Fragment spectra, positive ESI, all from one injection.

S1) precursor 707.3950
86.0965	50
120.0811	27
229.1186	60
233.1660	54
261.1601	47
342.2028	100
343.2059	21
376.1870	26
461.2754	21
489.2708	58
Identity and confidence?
Likely formula C34H54N6O10 ([M+H]+, ion C34H55N6O10+). tR 4.3 min.

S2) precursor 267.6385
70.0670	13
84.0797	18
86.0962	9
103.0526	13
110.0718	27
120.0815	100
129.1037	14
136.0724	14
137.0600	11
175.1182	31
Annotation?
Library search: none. No formula scored well. tR 2.7 min.

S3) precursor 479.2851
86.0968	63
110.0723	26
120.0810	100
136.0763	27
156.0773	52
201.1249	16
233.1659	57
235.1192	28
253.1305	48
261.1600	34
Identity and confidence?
Tentative composition C24H39N4O6+. tR 3.7 min.

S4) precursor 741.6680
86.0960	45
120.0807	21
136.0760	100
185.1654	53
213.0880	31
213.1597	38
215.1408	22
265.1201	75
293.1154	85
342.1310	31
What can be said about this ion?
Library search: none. No formula scored well. Small ions: 136.0760 C8H10NO+, 86.0960 C5H12N+. Often a marker: 136.0760 (tyrosine immonium), 86.0960 (leucine or isoleucine immonium); isomers are possible. tR 3.8 min.

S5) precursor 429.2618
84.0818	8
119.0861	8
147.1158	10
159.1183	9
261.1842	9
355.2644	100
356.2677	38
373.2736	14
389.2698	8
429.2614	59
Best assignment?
[M+Na]+ of C24H38O5; a weak lead is 3-Dehydrocholic acid, CC(CCC(=O)O)C1CCC2C3C(O)CC4CC(=O)CCC4(C)C3CC(O)C12C or something close to it. tR 5.5 min.
Candidates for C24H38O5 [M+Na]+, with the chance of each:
  3-Dehydrocholic acid, CC(CCC(=O)O)C1CCC2C3C(O)CC4CC(=O)CCC4(C)C3CC(O)C12C (0.38)
  CC(CCC(=O)O)C1CCC2C3CCC4CC(O)CC(=O)C4(C)C3CC(O)C12C (0.04)
  CC(CCC(=O)O)C1CC(O)C2=C3CCC4CC(O)CCC4(C)C3CC(O)C21C (0.03)
  none of these (0.55)

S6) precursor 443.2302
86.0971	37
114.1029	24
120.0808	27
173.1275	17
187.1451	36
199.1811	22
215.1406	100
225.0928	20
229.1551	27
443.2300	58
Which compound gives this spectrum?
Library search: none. No formula scored well. Small ions: 114.1029 C5H12N3+, 86.0971 C5H12N+. Often a marker: 86.0971 (leucine or isoleucine immonium); isomers are possible. tR 3.8 min.

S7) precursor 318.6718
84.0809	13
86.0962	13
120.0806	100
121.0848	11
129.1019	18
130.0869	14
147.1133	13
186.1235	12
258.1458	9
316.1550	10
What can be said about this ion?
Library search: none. No formula scored well. Small ions: 86.0962 C5H12N+, 84.0809 C5H10N+. tR 2.9 min.

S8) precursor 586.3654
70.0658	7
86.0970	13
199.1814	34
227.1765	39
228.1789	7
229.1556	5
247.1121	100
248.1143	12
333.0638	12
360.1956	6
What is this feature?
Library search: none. No formula scored well. Small ions: 86.0970 C5H12N+, 70.0658 C4H8N+. tR 4.2 min.

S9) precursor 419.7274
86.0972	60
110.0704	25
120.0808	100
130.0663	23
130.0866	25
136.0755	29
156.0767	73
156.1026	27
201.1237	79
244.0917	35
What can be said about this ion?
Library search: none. No formula scored well. Small ions: 156.1026 C8H14NO2+, 156.0767 C6H10N3O2+, 130.0866 C6H12NO2+, 86.0972 C5H12N+. Often a marker: 86.0972 (leucine or isoleucine immonium); isomers are possible. tR 3.7 min.

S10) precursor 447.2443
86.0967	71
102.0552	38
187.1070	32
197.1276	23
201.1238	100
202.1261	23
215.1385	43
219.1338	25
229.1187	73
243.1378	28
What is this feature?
Likely formula C19H34N4O8 ([M+H]+, ion C19H35N4O8+). tR 2.9 min.
Candidates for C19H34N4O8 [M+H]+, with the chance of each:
  CC(C)CC(NC(=O)C(CCC(=O)O)NC(=O)C(N)C(C)C)C(=O)NC(CO)C(=O)O (in silico) (0.12)
  CCC(C)C(NC(=O)C(CCC(=O)O)NC(=O)C(N)C(C)C)C(=O)NC(CO)C(=O)O (in silico) (0.05)
  none of these (0.83)

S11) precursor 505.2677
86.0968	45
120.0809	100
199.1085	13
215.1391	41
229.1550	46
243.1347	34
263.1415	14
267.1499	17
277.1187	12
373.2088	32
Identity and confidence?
Tentative composition C25H37N4O7+. This spectrum alone may not be enough to confirm it. tR 3.7 min.

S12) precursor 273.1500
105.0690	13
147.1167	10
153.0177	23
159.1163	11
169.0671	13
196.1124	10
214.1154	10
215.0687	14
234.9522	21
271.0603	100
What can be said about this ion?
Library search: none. No formula scored well. Small ions: 147.1167 C11H15+. tR 4.8 min.

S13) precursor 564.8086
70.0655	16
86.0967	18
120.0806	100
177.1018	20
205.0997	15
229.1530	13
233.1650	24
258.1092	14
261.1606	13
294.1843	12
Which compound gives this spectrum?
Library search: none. No formula scored well. Small ions: 86.0967 C5H12N+, 70.0655 C4H8N+. Often a marker: 86.0967 (leucine or isoleucine immonium), 70.0655 (proline immonium); isomers are possible. tR 4.5 min.

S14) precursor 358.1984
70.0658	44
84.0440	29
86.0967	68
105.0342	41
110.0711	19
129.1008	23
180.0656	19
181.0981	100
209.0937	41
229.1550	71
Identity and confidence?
Likely formula C16H27N3O6 ([M+H]+, ion C16H28N3O6+). tR 2.8 min.

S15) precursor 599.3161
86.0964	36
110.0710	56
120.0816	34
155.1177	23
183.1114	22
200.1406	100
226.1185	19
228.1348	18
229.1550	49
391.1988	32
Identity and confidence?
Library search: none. No formula scored well. Small ions: 110.0710 C5H8N3+, 86.0964 C5H12N+. Often a marker: 110.0710 (histidine immonium); isomers are possible. tR 4.2 min.

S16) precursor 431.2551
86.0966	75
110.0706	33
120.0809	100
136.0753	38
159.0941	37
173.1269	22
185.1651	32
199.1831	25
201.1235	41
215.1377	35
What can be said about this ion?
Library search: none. No formula scored well. Small ions: 86.0966 C5H12N+. Often a marker: 86.0966 (leucine or isoleucine immonium); isomers are possible. tR 3.6 min.

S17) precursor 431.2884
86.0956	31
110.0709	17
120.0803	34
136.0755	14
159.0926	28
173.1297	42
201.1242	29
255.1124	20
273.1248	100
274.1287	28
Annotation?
Likely formula C20H38N4O6 ([M+H]+, ion C20H39N4O6+). tR 3.8 min.

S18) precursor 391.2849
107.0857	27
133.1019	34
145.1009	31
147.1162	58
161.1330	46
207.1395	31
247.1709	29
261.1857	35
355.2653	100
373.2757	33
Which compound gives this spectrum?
[M+H-H2O]+ of C24H40O5; a weak lead is cholic acid, CC(CCC(=O)O)C1CCC2C3C(O)CC4CC(O)CCC4(C)C3CC(O)C12C or something close to it. Likely class: Steroids and steroid derivatives. tR 5.0 min.
Candidates, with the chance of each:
  3alpha,12beta-Dihydroxy-5beta-chol-9(11)-en-24-oic Acid, CC(CCC(=O)O)C1CCC2C3CCC4CC(O)CCC4(C)C3=CC(O)C12C as [M+H]+ (0.14)
  3beta-Hydroxy-11-oxo-5beta-cholan-24-oic Acid, CC(CCC(=O)O)C1CCC2C3CCC4CC(O)CCC4(C)C3C(=O)CC12C as [M+H]+ (0.04)
  CC(CCC(=O)O)C1CCC2C3C(O)CC4CC(O)CCC4(C)C3C(O)CC12C as [M+H-H2O]+ (0.04)
  cholic acid, CC(CCC(=O)O)C1CCC2C3C(O)CC4CC(O)CCC4(C)C3CC(O)C12C as [M+H-H2O]+ (0.03)
  none of these (0.75)

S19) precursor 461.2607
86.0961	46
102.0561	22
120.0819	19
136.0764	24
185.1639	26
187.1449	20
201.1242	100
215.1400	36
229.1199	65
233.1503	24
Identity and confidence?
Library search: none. No formula scored well. Small ions: 136.0764 C8H10NO+, 86.0961 C5H12N+. Often a marker: 136.0764 (tyrosine immonium), 86.0961 (leucine or isoleucine immonium); isomers are possible. tR 3.1 min.

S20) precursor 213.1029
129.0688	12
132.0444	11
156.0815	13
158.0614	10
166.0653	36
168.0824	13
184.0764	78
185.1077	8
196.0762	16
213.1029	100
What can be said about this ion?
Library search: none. Tentative formulas, best first: C13H13N2O+ 0.94. If right, neutral C13H12N2O, [M+H]+. Precursor loses NH3 to 196.0762, CO to 185.1077, CH3NO to 168.0824. Small ions: 156.0815 C11H10N+. tR 3.1 min.

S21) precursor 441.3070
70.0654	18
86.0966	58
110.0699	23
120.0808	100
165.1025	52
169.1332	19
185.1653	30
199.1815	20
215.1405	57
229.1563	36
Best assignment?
Tentative composition C22H41N4O5+. tR 3.8 min.

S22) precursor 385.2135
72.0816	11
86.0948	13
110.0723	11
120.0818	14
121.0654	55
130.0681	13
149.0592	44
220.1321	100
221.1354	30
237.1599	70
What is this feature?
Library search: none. No formula scored well. Small ions: 121.0654 C8H9O+, 72.0816 C4H10N+. tR 4.2 min.

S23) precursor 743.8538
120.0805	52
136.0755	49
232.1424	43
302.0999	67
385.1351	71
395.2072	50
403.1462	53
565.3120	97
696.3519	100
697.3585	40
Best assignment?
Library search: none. No formula scored well. tR 4.1 min.

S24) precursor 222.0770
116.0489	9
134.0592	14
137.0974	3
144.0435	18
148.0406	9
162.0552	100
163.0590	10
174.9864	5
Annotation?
Likely formula C11H11NO4 ([M+H]+, ion C11H12NO4+). Likely class: Indoles and derivatives. A better scan would help confirm this. tR 3.6 min.
Candidates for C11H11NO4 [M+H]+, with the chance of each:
  3,5-dihydroxy-3-(2-oxopropyl)-1H-indol-2-one, CC(=O)CC1(O)C(=O)Nc2ccc(O)cc21 (0.19)
  Methyl 5-hydroxyoxindole-3-acetate, COC(=O)CC1C(=O)Nc2ccc(O)cc21 (0.14)
  (7-hydroxy-2-oxo-3,4-dihydro-1H-quinolin-3-yl) acetate, CC(=O)OC1Cc2ccc(O)cc2NC1=O (0.03)
  none of these (0.64)

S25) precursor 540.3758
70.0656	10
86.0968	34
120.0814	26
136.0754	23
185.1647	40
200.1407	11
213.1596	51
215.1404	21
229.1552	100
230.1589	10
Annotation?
Likely formula C27H49N5O6 ([M+H]+, ion C27H50N5O6+). tR 4.1 min.

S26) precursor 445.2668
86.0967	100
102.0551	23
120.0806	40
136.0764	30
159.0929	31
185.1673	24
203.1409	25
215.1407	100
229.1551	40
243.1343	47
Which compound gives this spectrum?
Likely formula C20H36N4O7 ([M+H]+, ion C20H37N4O7+). tR 3.4 min.

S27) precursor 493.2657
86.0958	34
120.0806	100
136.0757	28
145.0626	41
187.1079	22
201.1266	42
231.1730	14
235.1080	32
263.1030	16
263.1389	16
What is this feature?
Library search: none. No formula scored well. Small ions: 86.0958 C5H12N+. Often a marker: 86.0958 (leucine or isoleucine immonium); isomers are possible. tR 4.0 min.

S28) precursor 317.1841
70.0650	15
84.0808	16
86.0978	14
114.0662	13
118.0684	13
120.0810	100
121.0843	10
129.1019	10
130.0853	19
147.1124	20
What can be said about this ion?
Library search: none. No formula scored well. Small ions: 147.1124 C6H15N2O2+, 114.0662 C4H8N3O+, 84.0808 C5H10N+, 70.0650 C4H8N+. Often a marker: 84.0808 (lysine or pipecolate immonium); isomers are possible. tR 3.2 min.

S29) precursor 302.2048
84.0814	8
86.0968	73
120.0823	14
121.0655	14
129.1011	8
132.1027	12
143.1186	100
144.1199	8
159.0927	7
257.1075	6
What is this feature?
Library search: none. No formula scored well. Small ions: 132.1027 C6H14NO2+, 86.0968 C5H12N+, 84.0814 C5H10N+. Often a marker: 86.0968 (leucine or isoleucine immonium); isomers are possible. tR 3.4 min.

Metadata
Organism or sample type: Mus musculus
Instrument: maXis
Preparation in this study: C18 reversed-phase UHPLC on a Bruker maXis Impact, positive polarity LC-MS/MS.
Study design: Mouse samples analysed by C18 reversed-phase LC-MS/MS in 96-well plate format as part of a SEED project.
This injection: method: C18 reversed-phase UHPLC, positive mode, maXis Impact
Project: SEED - select analysis files
Keywords: SEED
